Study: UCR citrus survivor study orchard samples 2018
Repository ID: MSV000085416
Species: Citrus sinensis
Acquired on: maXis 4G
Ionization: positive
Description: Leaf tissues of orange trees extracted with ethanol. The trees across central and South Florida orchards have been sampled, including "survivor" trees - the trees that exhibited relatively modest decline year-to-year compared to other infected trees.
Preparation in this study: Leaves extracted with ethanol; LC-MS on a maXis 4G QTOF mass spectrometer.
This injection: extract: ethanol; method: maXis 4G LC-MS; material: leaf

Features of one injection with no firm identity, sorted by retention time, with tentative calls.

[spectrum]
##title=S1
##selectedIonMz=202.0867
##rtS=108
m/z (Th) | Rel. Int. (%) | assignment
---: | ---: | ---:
95.0866 | 2.3 | 
115.0534 | 3.0 | C9H7+ (C3H5NO2 lost)
116.0605 | 2.7 | 
121.1037 | 1.3 | 
128.0515 | 1.3 | 
131.0504 | 2.7 | 
131.0816 | 2.0 | 
143.0721 | 2.6 | 
144.0806 | 44.3 | C10H10N+ (C2H2O2 lost)
145.0851 | 5.6 | 
145.0985 | 5.4 | 
146.0975 | 6.0 | 
158.0626 | 1.4 | 
159.1150 | 2.4 | 
160.0749 | 1.4 | 
161.1342 | 1.6 | 
172.0761 | 46.1 | C11H10NO+ (CH2O lost)
173.0788 | 5.2 | 
174.0882 | 2.5 | 
186.0554 | 3.4 | C11H8NO2+ (CH4 lost)
187.0586 | 2.0 | 
202.0868 | 100.0 | C12H12NO2+ precursor
Assignment: Best ion formula, uncertain: C12H12NO2+. This scan alone may not settle the call.

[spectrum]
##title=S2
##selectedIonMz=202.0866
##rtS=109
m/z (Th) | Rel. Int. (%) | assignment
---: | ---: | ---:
93.0698 | 1.7 | 
95.0838 | 2.1 | 
115.0539 | 1.8 | 
116.0615 | 1.6 | 
117.0706 | 1.7 | 
119.0857 | 1.9 | C9H11+ (C3HNO2 lost)
130.0609 | 2.2 | 
131.0470 | 2.5 | 
131.0847 | 1.8 | 
143.0708 | 3.0 | 
144.0809 | 45.3 | C10H10N+ (C2H2O2 lost)
145.0843 | 4.6 | 
145.1023 | 3.9 | 
146.0979 | 3.3 | 
158.0599 | 1.8 | 
159.1172 | 2.8 | 
160.0786 | 3.0 | 
172.0758 | 41.5 | C11H10NO+ (CH2O lost)
173.0784 | 3.7 | 
174.0928 | 3.3 | 
186.0567 | 3.5 | 
202.0869 | 100.0 | C12H12NO2+ precursor
Assignment: Best ion formula, uncertain: C12H12NO2+. This scan alone may not settle the call.

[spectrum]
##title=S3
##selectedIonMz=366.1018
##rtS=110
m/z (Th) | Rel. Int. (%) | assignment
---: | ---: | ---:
91.0542 | 5.1 | C7H7+
119.0505 | 2.1 | 
128.0623 | 1.5 | 
145.0510 | 1.6 | 
147.0426 | 5.7 | 
175.0061 | 2.4 | 
175.0393 | 100.0 | C10H7O3+ (C7H13NO3S lost)
175.0759 | 1.9 | 
176.0422 | 9.9 | 
177.0474 | 3.8 | 
187.1133 | 6.1 | 
203.0696 | 17.0 | C12H11O3+ (C5H9NO3S lost)
205.1230 | 2.8 | 
207.0675 | 3.5 | 
217.0862 | 8.6 | C13H13O3+ (C4H7NO3S lost)
227.0737 | 2.1 | 
245.0824 | 75.3 | 
246.0837 | 8.6 | 
259.0427 | 2.0 | 
263.1195 | 1.4 | 
364.2662 | 2.5 | 
366.1010 | 7.7 | C17H20NO6S+ precursor
Assignment: Best ion formula, uncertain: C17H20NO6S+.

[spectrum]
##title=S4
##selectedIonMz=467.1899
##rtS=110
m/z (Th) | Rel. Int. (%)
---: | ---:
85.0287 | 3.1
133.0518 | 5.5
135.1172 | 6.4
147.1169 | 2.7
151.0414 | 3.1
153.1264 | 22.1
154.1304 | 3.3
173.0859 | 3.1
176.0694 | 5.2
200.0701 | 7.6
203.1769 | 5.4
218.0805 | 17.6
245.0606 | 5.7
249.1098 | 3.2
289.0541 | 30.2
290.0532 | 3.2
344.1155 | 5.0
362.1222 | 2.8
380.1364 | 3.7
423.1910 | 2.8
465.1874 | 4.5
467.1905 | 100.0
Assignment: Fragments with one fitting formula: 147.1169 C11H15+, 135.1172 C10H15+, 85.0287 C4H5O2+.

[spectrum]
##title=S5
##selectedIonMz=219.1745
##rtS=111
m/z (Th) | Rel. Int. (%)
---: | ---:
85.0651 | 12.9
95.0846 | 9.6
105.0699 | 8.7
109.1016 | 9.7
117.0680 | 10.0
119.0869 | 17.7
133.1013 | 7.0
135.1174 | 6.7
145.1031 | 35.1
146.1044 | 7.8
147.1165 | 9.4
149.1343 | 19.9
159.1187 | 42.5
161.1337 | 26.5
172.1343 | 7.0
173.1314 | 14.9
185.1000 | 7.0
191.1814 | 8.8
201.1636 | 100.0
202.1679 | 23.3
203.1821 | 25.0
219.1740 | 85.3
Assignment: Ion formula C15H23O+; adduct and structure open. This scan alone may not settle the call.

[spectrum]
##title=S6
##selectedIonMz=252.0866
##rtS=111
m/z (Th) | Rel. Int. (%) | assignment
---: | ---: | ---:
119.0830 | 5.0 | 
120.0815 | 73.9 | C8H10N+ (C4H4O5 lost)
121.0866 | 8.6 | 
124.0396 | 5.6 | C6H6NO2+ (C6H8O3 lost)
131.0857 | 4.7 | C10H11+ (C2H3NO5 lost)
146.0595 | 16.4 | C9H8NO+ (C3H6O4 lost)
159.1166 | 6.1 | 
163.0193 | 3.5 | 
166.0840 | 4.9 | 
177.0934 | 4.3 | 
185.1015 | 3.6 | 
188.0732 | 9.1 | 
189.0934 | 5.6 | 
206.0818 | 100.0 | C11H12NO3+ (CH2O2 lost)
207.0399 | 3.4 | 
207.0884 | 25.0 | C11H13NO3+•
208.0857 | 6.2 | 
217.0834 | 6.4 | 
226.0821 | 3.8 | 
233.1183 | 4.9 | 
234.0850 | 4.0 | 
235.0989 | 3.7 | 
Assignment: [M+H]+ of C12H13NO5; best candidate, uncertain: n-carboxyacetyl-d-phenylalanine, O=C(O)CC(=O)NC(Cc1ccccc1)C(=O)O.
Structure candidates for C12H13NO5 [M+H]+, most likely first: n-carboxyacetyl-d-phenylalanine, O=C(O)CC(=O)NC(Cc1ccccc1)C(=O)O, p=0.64; something else, p=0.36

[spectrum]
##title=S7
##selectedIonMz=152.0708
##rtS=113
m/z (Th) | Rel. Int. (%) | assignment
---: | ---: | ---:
95.0531 | 8.1 | 
107.0826 | 9.4 | 
112.9565 | 7.3 | 
124.0749 | 11.5 | C7H10NO+ (CO lost)
133.0626 | 6.2 | 
134.0600 | 100.0 | C8H8NO+ (H2O lost)
134.1152 | 8.3 | 
135.0652 | 8.3 | 
135.1150 | 6.8 | 
Assignment: Ion C8H10NO2+, likely [M+H]+ of C8H9NO2; structure open. This scan alone may not settle the call.
Structure candidates for C8H9NO2 [M+H]+, most likely first: 2-Amino-3-methylbenzoic acid, Cc1cccc(C(=O)O)c1N, p=0.29; something else, p=0.71

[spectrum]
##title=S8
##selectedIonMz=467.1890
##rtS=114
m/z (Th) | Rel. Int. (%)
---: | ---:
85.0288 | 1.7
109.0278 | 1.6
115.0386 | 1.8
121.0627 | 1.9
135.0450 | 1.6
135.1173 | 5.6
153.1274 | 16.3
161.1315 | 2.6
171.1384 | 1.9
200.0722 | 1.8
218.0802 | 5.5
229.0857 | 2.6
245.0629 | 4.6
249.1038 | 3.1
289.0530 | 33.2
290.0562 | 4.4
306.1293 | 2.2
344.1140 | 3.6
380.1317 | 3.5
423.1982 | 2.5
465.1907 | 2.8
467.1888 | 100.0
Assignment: Fragments with one fitting formula: 171.1384 C10H19O2+, 135.1173 C10H15+, 115.0386 C5H7O3+, 85.0288 C4H5O2+.
